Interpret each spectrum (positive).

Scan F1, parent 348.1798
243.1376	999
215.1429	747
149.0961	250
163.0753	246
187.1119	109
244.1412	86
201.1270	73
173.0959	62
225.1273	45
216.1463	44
Tentative composition C19H26NO5+. RT 295 s.
Annotated peaks: m/z 243.1376 C16H19O2+; m/z 225.1273 C16H17O+; m/z 215.1429 C15H19O+; m/z 201.1270 C14H17O+; m/z 187.1119 C13H15O+; m/z 173.0959 C12H13O+; m/z 163.0753 C10H11O2+; m/z 149.0961 C10H13O+

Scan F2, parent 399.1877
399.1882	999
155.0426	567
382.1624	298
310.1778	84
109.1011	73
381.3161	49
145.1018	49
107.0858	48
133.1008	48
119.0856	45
Neutral losses: NH3 to 382.1624. Formula candidates: C17H27N4O7+ 0.60; C20H28N2NaO5+ 0.31. Under C17H27N4O7+: fragments: 382.1624 C17H24N3O7+, 310.1778 C15H24N3O4+, 145.1018 C11H13+, 133.1008 C10H13+, 119.0856 C9H11+, 109.1011 C8H13+, 107.0858 C8H11+. RT 280 s.

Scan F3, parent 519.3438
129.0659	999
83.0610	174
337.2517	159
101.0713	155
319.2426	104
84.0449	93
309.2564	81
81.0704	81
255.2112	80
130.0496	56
C29H47N2O6+; most likely C29H46N2O6 as [M+H]+. No structure assigned. RT 259 s.
Annotated peaks: m/z 337.2517 C24H33O+; m/z 255.2112 C19H27+; m/z 130.0496 C5H8NO3+; m/z 129.0659 C5H9N2O2+; m/z 101.0713 C4H9N2O+; m/z 84.0449 C4H6NO+; m/z 83.0610 C4H7N2+; m/z 81.0704 C6H9+
Structure candidates for C29H46N2O6 [M+H]+, most likely first: CC(=CCC(=O)NC(CCC(N)=O)C(=O)O)C1CCC2C3C(O)CC4CC(O)CCC4(C)C3CCC12C (in silico) (0.23); not listed (0.77)

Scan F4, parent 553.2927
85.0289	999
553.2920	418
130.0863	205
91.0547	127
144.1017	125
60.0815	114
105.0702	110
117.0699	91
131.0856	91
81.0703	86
Small ions: 131.0856 C10H11+, 130.0863 C6H12NO2+, 117.0699 C9H9+, 105.0702 C8H9+, 91.0547 C7H7+, 85.0289 C4H5O2+, 81.0703 C6H9+, 60.0815 C3H10N+. RT 282 s.

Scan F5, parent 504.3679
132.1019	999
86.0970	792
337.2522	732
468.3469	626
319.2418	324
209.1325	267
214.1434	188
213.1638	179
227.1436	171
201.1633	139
[M+H-H2O]+ of C30H51NO6; probably Leucocholic acid, CC(C)CC(NC(=O)CCC(C)C1CCC2C3C(O)CC4CC(O)CCC4(C)C3CC(O)C12C)C(=O)O or a near isomer. RT 315 s.
Annotated peaks: m/z 468.3469 C30H46NO3+; m/z 227.1436 C16H19O+; m/z 214.1434 C11H20NO3+; m/z 213.1638 C16H21+; m/z 209.1325 C16H17+; m/z 201.1633 C15H21+; m/z 132.1019 C6H14NO2+; m/z 86.0970 C5H12N+

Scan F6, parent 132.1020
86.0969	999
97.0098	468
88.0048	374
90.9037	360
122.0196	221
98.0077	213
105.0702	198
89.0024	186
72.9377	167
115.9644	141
Tentative composition C6H14NO2+. May be an in-source fragment. Some main peaks are unassigned, so the spectrum may be mixed. RT 385 s.

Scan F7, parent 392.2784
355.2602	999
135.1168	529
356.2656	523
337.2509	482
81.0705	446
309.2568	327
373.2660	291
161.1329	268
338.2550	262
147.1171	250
Ion formula C23H38NO4+; adduct and structure open. RT 262 s.
Annotated peaks: m/z 161.1329 C12H17+; m/z 147.1171 C11H15+; m/z 135.1168 C10H15+; m/z 81.0705 C6H9+

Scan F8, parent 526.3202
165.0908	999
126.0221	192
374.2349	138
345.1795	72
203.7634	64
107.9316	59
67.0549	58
C28H48NO6S+; most likely C28H47NO6S as [M+H]+. No structure assigned. RT 366 s.
Annotated peaks: m/z 374.2349 C19H36NO4S+; m/z 165.0908 C10H13O2+; m/z 126.0221 C2H8NO3S+; m/z 67.0549 C5H7+
Structure candidates for C28H47NO6S [M+H]+, most likely first: Cc1c(C)c2c(c(C)c1O)CCC(C)(CCCC(C)CCCC(C)CCC(=O)NCCS(=O)(=O)O)O2 (in silico) (0.17); not listed (0.83)

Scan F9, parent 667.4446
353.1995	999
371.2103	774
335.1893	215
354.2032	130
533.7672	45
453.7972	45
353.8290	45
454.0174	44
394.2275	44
Formula candidates: C36H64N2O7P+ 0.12. RT 339 s.

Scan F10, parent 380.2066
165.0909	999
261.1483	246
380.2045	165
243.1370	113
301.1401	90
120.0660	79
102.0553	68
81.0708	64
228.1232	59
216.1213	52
Tentative composition C20H30NO6+. RT 236 s.
Annotated peaks: m/z 380.2045 precursor; m/z 261.1483 C16H21O3+; m/z 228.1232 C11H18NO4+; m/z 165.0909 C10H13O2+; m/z 120.0660 C4H10NO3+; m/z 102.0553 C4H8NO2+; m/z 81.0708 C6H9+

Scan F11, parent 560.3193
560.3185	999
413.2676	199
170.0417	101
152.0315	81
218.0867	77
C29H47NNaO8+; most likely C29H47NO8 as [M+Na]+. No structure assigned. Class: Steroids and steroid derivatives. RT 266 s.
Annotated peaks: m/z 560.3185 precursor; m/z 170.0417 C5H9NNaO4+; m/z 152.0315 C5H7NNaO3+
Structure candidates for C29H47NO8 [M+Na]+, most likely first: CC(CCC(=O)O)C1CCC2C3C(O)CC4CC(OC(=O)CCC(N)C(=O)O)CCC4(C)C3CC(O)C12C (0.23); Glu-CA, CC(CCC(=O)NC(CCC(=O)O)C(=O)O)C1CCC2C3C(O)CC4CC(O)CCC4(C)C3CC(O)C12C (0.10); not listed (0.67)

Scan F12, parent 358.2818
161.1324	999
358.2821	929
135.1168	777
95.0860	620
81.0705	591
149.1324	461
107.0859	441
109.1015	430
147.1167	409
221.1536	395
Small ions: 161.1324 C12H17+, 149.1324 C11H17+, 147.1167 C11H15+, 135.1168 C10H15+, 109.1015 C8H13+, 107.0859 C8H11+, 95.0860 C7H11+, 81.0705 C6H9+. RT 268 s.

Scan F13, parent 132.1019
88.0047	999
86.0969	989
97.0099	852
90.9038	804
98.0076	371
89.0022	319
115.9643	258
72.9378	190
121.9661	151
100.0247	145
C6H14NO2+; most likely C6H13NO2 as [M+H]+. No structure assigned. Some main peaks are unassigned, so the spectrum may be mixed. RT 421 s.

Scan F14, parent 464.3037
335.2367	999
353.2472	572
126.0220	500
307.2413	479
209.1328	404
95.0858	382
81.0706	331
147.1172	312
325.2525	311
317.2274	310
Small ions: 147.1172 C11H15+, 95.0858 C7H11+, 81.0706 C6H9+. RT 251 s.

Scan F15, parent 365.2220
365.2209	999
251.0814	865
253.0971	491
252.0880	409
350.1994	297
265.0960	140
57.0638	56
Tentatively 1-(methylamino)-4-(octylamino)anthracene-9,10-dione, CCCCCCCCNc1ccc(NC)c2c1C(=O)c1ccccc1C2=O or a related isomer (C23H28N2O2, [M+H]+). RT 501 s.
Annotated peaks: m/z 365.2209 precursor; m/z 350.1994 C22H26N2O2+•; m/z 253.0971 C15H13N2O2+; m/z 251.0814 C15H11N2O2+
Structure candidates for C23H28N2O2 [M+H]+, most likely first: 1-(methylamino)-4-(octylamino)anthracene-9,10-dione, CCCCCCCCNc1ccc(NC)c2c1C(=O)c1ccccc1C2=O (0.35); 1-(2-ethylhexylamino)-4-(methylamino)anthracene-9,10-dione, CCCCC(CC)CNc1ccc(NC)c2c1C(=O)c1ccccc1C2=O (0.20); not listed (0.45)

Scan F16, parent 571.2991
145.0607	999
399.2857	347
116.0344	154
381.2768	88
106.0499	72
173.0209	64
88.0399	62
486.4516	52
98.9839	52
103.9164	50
Tentative composition C24H48N2O11P+. Class: Carboxylic acids and derivatives. RT 328 s.
Annotated peaks: m/z 173.0209 C3H10O6P+; m/z 145.0607 C5H9N2O3+; m/z 116.0344 C4H6NO3+; m/z 106.0499 C3H8NO3+; m/z 98.9839 H4O4P+; m/z 88.0399 C3H6NO2+

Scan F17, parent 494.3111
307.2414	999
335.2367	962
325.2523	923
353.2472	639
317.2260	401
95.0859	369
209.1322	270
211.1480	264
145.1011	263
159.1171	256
C27H44NO7+; most likely C27H43NO7 as [M+H]+. No structure assigned. RT 235 s.
Annotated peaks: m/z 353.2472 C24H33O2+; m/z 335.2367 C24H31O+; m/z 325.2523 C23H33O+; m/z 317.2260 C24H29+; m/z 211.1480 C16H19+; m/z 209.1322 C16H17+; m/z 159.1171 C12H15+; m/z 145.1011 C11H13+; m/z 95.0859 C7H11+
Structure candidates for C27H43NO7 [M+H]+, most likely first: CC(=CCC(=O)NC(CO)C(=O)O)C1CCC2C3C(O)C(O)C4CC(O)CCC4(C)C3CCC12C (in silico) (0.15); not listed (0.85)

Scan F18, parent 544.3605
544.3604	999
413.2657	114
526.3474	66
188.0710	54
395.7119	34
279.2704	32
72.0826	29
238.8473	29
[M+Na]+ of C30H51NO6; probably Ile-CA, CCC(C)C(NC(=O)CCC(C)C1CCC2C3C(O)CC4CC(O)CCC4(C)C3CC(O)C12C)C(=O)O or a near isomer. RT 315 s.

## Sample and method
Organism: Rattus norvegicus
Acquired on: Q Exactive
This injection: sleep: sleep deprivation; treatment: prebiotic diet (GOS and polydextrose); strain: Sprague Dawley; method: C18 reverse phase, positive mode, Q Exactive; latitude and longitude as deposited: 42.06 N, 87.67 W; time: time point 3; material: feces; extract: methanol-water methanol-water (1:1)
Study: ONR Primary - Stool and Plasma
